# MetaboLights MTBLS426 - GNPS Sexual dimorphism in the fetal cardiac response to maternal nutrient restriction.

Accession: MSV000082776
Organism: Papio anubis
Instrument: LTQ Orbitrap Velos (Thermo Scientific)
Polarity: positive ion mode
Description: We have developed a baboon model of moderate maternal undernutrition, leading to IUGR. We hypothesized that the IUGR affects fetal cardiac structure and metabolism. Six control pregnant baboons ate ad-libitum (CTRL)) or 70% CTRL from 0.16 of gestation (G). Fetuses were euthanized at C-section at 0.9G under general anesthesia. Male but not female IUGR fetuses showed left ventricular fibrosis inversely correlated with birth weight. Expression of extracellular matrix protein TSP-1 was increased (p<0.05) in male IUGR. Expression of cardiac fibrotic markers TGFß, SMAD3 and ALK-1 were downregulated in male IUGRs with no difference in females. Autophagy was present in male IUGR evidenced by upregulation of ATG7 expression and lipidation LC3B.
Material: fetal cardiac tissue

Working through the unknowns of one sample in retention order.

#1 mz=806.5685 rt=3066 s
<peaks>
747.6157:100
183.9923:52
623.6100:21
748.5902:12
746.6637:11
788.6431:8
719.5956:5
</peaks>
Ion formula C46H81NO8P+; adduct and structure open. This ion alone may not settle the call. Much of the strong signal is not assigned to this ion.

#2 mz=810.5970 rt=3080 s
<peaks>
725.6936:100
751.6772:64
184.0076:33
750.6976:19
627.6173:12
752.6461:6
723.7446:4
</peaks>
Ion formula probably C46H85NO8P+. Much of the strong signal is not assigned to this ion.

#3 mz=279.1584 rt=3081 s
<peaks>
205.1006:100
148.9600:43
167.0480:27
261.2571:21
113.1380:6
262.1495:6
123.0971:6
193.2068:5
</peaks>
Ion formula probably C16H23O4+.

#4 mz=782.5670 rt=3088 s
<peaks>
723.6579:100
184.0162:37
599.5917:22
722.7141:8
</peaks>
Ion formula probably C44H81NO8P+. Much of the strong signal is not assigned to this ion.

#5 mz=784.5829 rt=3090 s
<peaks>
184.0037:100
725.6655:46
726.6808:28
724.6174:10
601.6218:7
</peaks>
Ion formula probably C44H83NO8P+.

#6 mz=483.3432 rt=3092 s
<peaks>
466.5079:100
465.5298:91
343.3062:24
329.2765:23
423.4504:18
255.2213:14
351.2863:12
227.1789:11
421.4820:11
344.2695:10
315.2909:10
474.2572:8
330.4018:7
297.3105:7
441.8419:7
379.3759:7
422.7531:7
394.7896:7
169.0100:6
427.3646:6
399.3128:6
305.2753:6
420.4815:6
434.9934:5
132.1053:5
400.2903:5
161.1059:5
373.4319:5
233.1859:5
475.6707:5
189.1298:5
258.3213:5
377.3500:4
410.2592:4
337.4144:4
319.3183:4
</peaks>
Ion formula probably C29H48NaO4+. This ion alone may not settle the call.

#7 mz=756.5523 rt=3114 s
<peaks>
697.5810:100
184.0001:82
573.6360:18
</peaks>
Ion formula probably C42H79NO8P+.

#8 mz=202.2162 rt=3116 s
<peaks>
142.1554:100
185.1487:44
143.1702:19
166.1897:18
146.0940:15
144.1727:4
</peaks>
Ion formula C12H28NO+; adduct and structure open. Much of the strong signal is not assigned to this ion.

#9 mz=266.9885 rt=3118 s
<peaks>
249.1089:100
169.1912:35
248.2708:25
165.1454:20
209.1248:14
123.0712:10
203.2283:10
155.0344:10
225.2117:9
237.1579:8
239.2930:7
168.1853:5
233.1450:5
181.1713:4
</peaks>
Reads as inorganic or metal-containing ion. A better scan would help confirm this. Estimated probability 0.78.

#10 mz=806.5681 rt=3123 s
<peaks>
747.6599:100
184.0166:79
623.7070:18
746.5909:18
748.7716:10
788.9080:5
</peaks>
Ion formula C46H81NO8P+; adduct and structure open. A better scan would help confirm this. Much of the strong signal is not assigned to this ion.

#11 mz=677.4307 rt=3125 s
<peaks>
547.2964:100 (C34H44O4P+ (loss of C8H18O))
491.2342:70 (C30H36O4P+ (loss of C12H26O))
565.3067:69 (C34H46O5P+ (loss of C8H16))
415.2032:66 (C24H32O4P+)
603.3590:45 (C38H52O4P+ (loss of C4H10O))
359.1402:34 (C20H24O4P+)
495.2646:31 (C30H40O4P+ (loss of C12H22O))
509.2444:26 (C30H38O5P+ (loss of C12H24))
659.4214:21 (C42H60O4P+ (loss of H2O))
621.3713:20 (C38H54O5P+ (loss of C4H8))
435.1708:19 (C26H28O4P+)
303.0774:11 (C16H16O4P+)
453.1797:9 (C26H30O5P+)
147.0802:7 (C10H11O+)
439.2026:7 (C26H32O4P+)
471.2677:6
203.1434:5 (C14H19O+)
551.3306:5 (C34H48O4P+ (loss of C8H14O))
397.1928:4 (C24H30O3P+)
</peaks>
Ion formula probably C42H62O5P+. Estimated probability 0.51.

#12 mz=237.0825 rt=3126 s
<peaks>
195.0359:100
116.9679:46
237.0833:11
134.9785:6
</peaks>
Reads as calcium adduct ion (CaC8H21O3S+). Estimated probability 0.93.

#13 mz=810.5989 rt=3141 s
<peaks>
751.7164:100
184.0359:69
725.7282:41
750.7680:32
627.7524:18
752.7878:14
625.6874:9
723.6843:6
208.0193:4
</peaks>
Ion formula probably C46H85NO8P+. Much of the strong signal is not assigned to this ion.

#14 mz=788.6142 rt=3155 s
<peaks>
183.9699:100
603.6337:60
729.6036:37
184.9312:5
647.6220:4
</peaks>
Ion formula probably C44H87NO8P+. Much of the strong signal is not assigned to this ion.

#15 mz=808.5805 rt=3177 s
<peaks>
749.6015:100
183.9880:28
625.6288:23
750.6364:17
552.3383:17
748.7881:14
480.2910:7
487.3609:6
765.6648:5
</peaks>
Ion formula probably C44H84NNaO8P+.
